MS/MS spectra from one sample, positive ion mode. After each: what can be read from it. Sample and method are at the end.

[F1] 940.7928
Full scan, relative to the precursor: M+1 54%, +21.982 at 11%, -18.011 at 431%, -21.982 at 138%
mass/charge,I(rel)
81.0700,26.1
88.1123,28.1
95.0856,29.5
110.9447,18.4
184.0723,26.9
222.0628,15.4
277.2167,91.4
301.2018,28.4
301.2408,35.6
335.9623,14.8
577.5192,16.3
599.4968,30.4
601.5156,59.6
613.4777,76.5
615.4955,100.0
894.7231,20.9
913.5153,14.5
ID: Best ion formula, uncertain: C59H106NO7+. This spectrum alone may not be enough to confirm it. RT 22.7 min. Energy setting: 25.

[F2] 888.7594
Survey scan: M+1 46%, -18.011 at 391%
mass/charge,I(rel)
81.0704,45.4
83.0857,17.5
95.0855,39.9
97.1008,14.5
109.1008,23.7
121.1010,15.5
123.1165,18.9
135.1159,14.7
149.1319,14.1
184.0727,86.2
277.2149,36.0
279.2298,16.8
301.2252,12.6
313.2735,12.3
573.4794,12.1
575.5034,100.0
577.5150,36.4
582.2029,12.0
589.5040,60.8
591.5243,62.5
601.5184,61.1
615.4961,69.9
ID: By mass alone: 123.1165 C9H15+, 121.1010 C9H13+, 109.1008 C8H13+, 97.1008 C7H13+, 95.0855 C7H11+, 83.0857 C6H11+, 81.0704 C6H9+. RT 22.7 min. Energy setting: 25.

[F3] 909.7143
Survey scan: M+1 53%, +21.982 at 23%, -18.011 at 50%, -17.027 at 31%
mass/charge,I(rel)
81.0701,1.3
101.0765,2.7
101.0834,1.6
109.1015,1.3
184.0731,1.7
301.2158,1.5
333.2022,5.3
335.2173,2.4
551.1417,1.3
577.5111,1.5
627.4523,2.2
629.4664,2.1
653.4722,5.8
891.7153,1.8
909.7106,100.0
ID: By mass alone: 109.1015 C8H13+, 81.0701 C6H9+. RT 22.7 min. Energy setting: 25.

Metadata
Sample origin: Mus musculus
MS platform: Thermo Q Exactive Plus Orbitrap
Treatment: 24 h fasting, no NAC
Method: positive mode, reversed phase C18
Material: liver
Genotype: wild type
Sample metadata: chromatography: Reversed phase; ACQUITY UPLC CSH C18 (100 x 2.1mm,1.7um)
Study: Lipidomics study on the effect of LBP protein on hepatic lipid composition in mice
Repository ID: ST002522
